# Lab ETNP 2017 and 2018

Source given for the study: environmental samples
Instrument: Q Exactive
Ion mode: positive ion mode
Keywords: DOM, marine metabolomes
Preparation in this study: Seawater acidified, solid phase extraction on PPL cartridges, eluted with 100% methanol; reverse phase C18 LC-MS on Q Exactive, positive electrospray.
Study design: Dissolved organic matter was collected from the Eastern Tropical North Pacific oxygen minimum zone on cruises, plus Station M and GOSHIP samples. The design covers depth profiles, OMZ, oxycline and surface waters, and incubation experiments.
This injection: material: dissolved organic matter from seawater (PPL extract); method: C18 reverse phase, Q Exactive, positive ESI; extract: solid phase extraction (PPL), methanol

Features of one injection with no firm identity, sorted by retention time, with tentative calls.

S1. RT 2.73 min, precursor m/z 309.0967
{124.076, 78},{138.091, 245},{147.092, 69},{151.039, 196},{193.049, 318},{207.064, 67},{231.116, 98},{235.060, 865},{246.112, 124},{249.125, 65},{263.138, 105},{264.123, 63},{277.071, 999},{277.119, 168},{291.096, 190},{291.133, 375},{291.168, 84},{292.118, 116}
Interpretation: Likely formula C15H16O7 ([M+H]+, ion C15H17O7+).
Peaks: 277.071: C14H13O6+ (loss of CH4O); 235.060: C12H11O5+ (loss of C3H6O2); 207.064: C11H11O4+; 193.049: C10H9O4+; 151.039: C8H7O3+

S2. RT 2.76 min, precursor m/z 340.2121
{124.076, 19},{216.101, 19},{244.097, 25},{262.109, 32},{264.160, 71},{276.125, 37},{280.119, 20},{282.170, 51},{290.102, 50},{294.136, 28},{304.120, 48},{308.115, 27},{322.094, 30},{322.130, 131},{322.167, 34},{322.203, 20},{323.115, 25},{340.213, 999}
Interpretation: Low-mass fragments fit 124.076 C7H10NO+. No formula scored well. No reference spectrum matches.

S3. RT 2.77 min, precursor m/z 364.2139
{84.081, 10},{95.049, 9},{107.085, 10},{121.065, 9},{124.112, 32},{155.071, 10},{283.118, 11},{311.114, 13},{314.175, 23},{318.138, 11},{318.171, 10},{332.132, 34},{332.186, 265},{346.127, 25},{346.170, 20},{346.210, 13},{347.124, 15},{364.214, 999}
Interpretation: Likely formula C20H29NO5 ([M+H]+, ion C20H30NO5+).
Peaks: 364.214: precursor; 332.186: C19H26NO4+ (loss of CH4O); 314.175: C19H24NO3+ (loss of CH6O2); 124.112: C8H14N+

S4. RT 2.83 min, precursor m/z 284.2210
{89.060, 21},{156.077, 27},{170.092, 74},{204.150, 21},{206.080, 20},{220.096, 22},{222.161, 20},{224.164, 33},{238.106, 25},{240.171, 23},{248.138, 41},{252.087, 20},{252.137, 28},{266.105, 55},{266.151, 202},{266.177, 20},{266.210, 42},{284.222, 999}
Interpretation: Precursor loses H2O to 266.210. Low-mass fragments fit 89.060 C4H9O2+. No formula scored well. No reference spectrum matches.

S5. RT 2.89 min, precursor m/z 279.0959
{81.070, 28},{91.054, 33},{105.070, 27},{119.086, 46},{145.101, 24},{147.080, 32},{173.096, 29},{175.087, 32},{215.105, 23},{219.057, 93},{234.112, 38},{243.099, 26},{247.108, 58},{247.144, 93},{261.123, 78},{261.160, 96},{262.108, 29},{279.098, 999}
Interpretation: Low-mass fragments fit 119.086 C9H11+, 105.070 C8H9+, 91.054 C7H7+, 81.070 C6H9+. Possible markers: 91.054 (benzyl or tropylium). No formula scored well. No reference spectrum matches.

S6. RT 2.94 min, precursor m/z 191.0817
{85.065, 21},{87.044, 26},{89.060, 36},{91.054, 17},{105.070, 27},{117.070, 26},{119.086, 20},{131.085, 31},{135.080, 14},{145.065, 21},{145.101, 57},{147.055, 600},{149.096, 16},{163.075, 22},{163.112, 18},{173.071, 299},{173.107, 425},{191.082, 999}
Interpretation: Likely formula C10H10N2O2 ([M+H]+, ion C10H11N2O2+).
Peaks: 191.082: precursor; 173.071: C10H9N2O+ (loss of H2O); 147.055: C8H7N2O+ (loss of C2H4O); 117.070: C9H9+ (loss of CH2N2O2); 105.070: C8H9+ (loss of C2H2N2O2); 87.044: C4H7O2+
Chance of each structure for C10H10N2O2 [M+H]+: 3-(2-Hydroxyethyl)quinazolin-4(3H)-one, O=c1c2ccccc2ncn1CCO, p=0.10; 2-[(1S)-1-hydroxyethyl]-1H-quinazolin-4-one, CC(O)c1nc(O)c2ccccc2n1, p=0.05; not listed, p=0.85

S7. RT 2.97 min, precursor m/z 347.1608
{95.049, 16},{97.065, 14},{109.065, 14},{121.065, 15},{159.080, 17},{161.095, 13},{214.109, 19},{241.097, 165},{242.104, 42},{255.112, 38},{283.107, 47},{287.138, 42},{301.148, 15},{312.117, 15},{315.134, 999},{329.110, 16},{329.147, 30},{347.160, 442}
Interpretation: [M+H]+ of C18H22N2O5; a weak lead is COc1cc(-c2nc3c(n2O)C(=O)CC(C)(C)C3)cc(OC)c1OC or something close to it.
Peaks: 347.160: precursor; 315.134: C17H19N2O4+ (loss of CH4O); 287.138: C16H19N2O3+ (loss of C2H4O2); 283.107: C16H15N2O3+ (loss of C2H8O2); 241.097: C14H13N2O2+

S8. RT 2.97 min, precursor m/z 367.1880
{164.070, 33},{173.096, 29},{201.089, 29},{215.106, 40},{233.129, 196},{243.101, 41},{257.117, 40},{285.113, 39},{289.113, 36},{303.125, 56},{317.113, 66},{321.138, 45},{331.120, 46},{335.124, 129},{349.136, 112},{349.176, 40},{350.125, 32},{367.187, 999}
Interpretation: No formula scored well. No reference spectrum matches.

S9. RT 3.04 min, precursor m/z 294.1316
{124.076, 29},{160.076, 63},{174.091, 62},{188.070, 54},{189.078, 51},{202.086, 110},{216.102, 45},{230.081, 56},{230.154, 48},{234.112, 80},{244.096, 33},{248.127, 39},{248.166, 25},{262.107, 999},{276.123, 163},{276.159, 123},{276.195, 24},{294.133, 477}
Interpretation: Likely formula C15H19NO5 ([M+H]+, ion C15H20NO5+).
Peaks: 294.133: precursor; 276.123: C15H18NO4+ (loss of H2O); 262.107: C14H16NO4+ (loss of CH4O); 234.112: C13H16NO3+ (loss of C2H4O2); 230.081: C13H12NO3+ (loss of C2H8O2); 216.102: C13H14NO2+ (loss of C2H6O3); 202.086: C12H12NO2+ (loss of C3H8O3); 188.070: C11H10NO2+; 174.091: C11H12NO+; 160.076: C10H10NO+

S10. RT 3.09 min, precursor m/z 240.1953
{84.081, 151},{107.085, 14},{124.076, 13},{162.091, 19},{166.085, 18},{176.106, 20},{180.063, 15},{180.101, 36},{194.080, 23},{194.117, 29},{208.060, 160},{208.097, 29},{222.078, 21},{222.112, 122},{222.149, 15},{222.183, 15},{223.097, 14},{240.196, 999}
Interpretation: Tentative composition C14H26NO2+. This spectrum alone may not be enough to confirm it.

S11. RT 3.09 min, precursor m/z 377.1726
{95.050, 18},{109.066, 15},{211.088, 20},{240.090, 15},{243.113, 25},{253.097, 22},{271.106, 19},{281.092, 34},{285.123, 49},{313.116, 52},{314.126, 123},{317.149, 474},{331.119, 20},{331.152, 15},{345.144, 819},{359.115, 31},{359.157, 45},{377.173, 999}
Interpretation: No formula scored well. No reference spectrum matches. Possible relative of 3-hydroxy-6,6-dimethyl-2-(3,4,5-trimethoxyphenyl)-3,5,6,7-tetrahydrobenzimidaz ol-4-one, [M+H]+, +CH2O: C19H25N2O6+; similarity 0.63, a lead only.

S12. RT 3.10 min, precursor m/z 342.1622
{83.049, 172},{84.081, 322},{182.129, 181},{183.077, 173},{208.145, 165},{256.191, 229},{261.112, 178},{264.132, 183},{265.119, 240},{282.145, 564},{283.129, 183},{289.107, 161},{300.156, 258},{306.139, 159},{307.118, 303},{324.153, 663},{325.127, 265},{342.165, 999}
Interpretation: Precursor loses H2O to 324.153. Low-mass fragments fit 84.081 C5H10N+, 83.049 C5H7O+. Possible markers: 84.081 (lysine or pipecolate immonium). Candidate ion formulas, none certain: C19H24N3OS+ (41% of fragment height). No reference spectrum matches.

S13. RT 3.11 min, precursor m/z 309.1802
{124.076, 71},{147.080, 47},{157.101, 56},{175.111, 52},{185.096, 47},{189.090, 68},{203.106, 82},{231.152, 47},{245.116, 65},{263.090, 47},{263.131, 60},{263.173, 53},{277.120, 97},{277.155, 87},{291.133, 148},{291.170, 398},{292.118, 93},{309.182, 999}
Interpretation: Tentative composition C16H25N2O4+.
Peaks: 309.182: precursor; 291.170: C16H23N2O3+ (loss of H2O); 277.155: C15H21N2O3+ (loss of CH4O); 245.116: C15H17O3+ (loss of CH8N2O); 203.106: C13H15O2+; 189.090: C12H13O2+; 185.096: C13H13O+; 175.111: C12H15O+; 157.101: C12H13+; 147.080: C10H11O+; 124.076: C7H10NO+

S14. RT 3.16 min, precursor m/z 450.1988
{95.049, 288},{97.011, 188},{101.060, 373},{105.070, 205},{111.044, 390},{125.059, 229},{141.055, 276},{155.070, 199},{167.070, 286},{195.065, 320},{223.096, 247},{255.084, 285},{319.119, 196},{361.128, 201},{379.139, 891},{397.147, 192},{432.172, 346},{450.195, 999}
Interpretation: Tentative composition C19H32NO11+. This scan alone may not settle the call.
Peaks: 450.195: precursor; 379.139: C19H23O8+ (loss of H9NO3); 361.128: C19H21O7+ (loss of H11NO4); 319.119: C17H19O6+; 223.096: C12H15O4+; 195.065: C10H11O4+; 167.070: C9H11O3+; 155.070: C8H11O3+; 141.055: C7H9O3+; 125.059: C7H9O2+; 111.044: C6H7O2+; 105.070: C8H9+; 101.060: C5H9O2+; 95.049: C6H7O+

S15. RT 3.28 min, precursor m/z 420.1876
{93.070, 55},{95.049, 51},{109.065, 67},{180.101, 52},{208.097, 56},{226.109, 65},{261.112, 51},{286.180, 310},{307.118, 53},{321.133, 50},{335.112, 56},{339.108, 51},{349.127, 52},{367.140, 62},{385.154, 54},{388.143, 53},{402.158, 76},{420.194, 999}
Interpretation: Low-mass fragments fit 109.065 C7H9O+, 95.049 C6H7O+, 93.070 C7H9+. No formula scored well. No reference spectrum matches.

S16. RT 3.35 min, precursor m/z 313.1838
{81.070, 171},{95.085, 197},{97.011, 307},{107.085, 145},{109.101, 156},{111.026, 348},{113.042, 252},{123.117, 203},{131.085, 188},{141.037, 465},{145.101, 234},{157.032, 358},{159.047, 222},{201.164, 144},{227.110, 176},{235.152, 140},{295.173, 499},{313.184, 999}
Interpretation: Precursor loses H2O to 295.173. Candidate ion formulas, none certain: C17H29O3S+ (100% of fragment height). Under C17H29O3S+: fragment formulas: 295.173 C17H27O2S+, 235.152 C15H23S+, 227.110 C12H19O2S+, 201.164 C15H21+, 159.047 C7H11O2S+, 157.032 C7H9O2S+, 145.101 C11H13+, 141.037 C7H9OS+, 131.085 C10H11+, 123.117 C9H15+, 113.042 C6H9S+, 111.026 C6H7S+, 109.101 C8H13+, 107.085 C8H11+, 97.011 C5H5S+, 95.085 C7H11+, 81.070 C6H9+. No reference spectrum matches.

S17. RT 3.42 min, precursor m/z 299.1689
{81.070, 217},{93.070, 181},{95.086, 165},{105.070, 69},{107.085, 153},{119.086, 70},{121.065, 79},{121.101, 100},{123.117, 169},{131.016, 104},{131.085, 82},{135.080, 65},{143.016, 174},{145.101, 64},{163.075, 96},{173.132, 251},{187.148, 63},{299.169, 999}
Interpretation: Low-mass fragments fit 135.080 C9H11O+, 123.117 C9H15+, 121.101 C9H13+, 121.065 C8H9O+, 119.086 C9H11+, 107.085 C8H11+, 105.070 C8H9+, 95.086 C7H11+, 93.070 C7H9+, 81.070 C6H9+. No formula scored well. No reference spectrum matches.

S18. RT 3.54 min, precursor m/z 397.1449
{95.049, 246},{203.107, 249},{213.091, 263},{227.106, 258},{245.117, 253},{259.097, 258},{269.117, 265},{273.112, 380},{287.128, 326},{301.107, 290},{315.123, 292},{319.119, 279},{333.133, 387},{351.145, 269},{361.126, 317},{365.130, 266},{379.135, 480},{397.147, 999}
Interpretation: Likely calcium adduct ion: CaC14H31NO7S+.

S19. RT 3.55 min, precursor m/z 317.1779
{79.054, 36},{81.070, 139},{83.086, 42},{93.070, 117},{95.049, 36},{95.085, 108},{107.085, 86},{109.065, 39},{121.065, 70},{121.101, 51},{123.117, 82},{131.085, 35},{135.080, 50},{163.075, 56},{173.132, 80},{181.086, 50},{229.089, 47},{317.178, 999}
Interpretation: Low-mass fragments fit 173.132 C13H17+, 131.085 C10H11+, 123.117 C9H15+, 121.101 C9H13+, 109.065 C7H9O+, 107.085 C8H11+, 95.085 C7H11+, 95.049 C6H7O+, 93.070 C7H9+, 83.086 C6H11+, 81.070 C6H9+, 79.054 C6H7+. Candidate ion formulas, none certain: C16H29O4S+ (100% of fragment height). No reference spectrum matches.

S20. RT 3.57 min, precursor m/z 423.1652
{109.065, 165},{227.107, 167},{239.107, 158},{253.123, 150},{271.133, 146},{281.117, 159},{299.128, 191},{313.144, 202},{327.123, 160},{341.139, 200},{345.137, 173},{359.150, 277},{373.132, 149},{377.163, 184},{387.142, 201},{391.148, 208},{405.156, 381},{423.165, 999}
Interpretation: Likely formula C21H26O9 ([M+H]+, ion C21H27O9+).
Peaks: 423.165: precursor; 405.156: C21H25O8+ (loss of H2O); 359.150: C20H23O6+ (loss of CH2O2 + H2O); 341.139: C20H21O5+ (loss of CH6O4); 327.123: C19H19O5+ (loss of C2H8O4); 313.144: C19H21O4+; 299.128: C18H19O4+; 281.117: C18H17O3+; 271.133: C17H19O3+; 253.123: C17H17O2+; 239.107: C16H15O2+; 227.107: C15H15O2+; 109.065: C7H9O+

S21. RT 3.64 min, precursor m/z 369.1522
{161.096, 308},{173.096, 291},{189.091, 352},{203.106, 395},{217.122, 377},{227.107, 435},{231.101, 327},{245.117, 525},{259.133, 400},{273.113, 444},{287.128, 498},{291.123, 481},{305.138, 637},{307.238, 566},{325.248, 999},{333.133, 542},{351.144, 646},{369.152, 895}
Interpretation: No formula scored well. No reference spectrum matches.

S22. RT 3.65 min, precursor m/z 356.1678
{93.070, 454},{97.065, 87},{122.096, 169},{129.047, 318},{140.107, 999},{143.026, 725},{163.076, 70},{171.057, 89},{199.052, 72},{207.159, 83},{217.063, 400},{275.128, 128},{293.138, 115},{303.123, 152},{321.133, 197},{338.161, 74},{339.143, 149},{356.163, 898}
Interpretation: Reads as metal adduct ion.

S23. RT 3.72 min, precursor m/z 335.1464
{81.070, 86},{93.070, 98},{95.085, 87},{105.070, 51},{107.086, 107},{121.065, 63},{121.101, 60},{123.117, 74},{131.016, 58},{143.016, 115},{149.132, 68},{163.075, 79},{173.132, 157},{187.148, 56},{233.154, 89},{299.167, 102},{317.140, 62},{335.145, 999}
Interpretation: Low-mass fragments fit 173.132 C13H17+, 149.132 C11H17+, 123.117 C9H15+, 121.101 C9H13+, 107.086 C8H11+, 105.070 C8H9+, 95.085 C7H11+, 93.070 C7H9+, 81.070 C6H9+. No formula scored well. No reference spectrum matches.

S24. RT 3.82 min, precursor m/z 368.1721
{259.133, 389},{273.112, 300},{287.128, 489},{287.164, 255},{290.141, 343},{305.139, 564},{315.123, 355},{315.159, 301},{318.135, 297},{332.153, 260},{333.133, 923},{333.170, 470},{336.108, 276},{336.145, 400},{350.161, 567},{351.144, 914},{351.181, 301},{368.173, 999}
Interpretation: Precursor loses H2O to 350.161, CH4O to 336.145. No formula scored well. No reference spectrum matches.

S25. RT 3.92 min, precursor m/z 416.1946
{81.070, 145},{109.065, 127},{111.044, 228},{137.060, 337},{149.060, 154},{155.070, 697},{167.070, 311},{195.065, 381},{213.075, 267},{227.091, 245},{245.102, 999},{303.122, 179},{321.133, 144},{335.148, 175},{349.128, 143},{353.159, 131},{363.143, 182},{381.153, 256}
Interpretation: Low-mass fragments fit 155.070 C8H11O3+, 111.044 C6H7O2+, 109.065 C7H9O+, 81.070 C6H9+. No formula scored well. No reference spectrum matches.
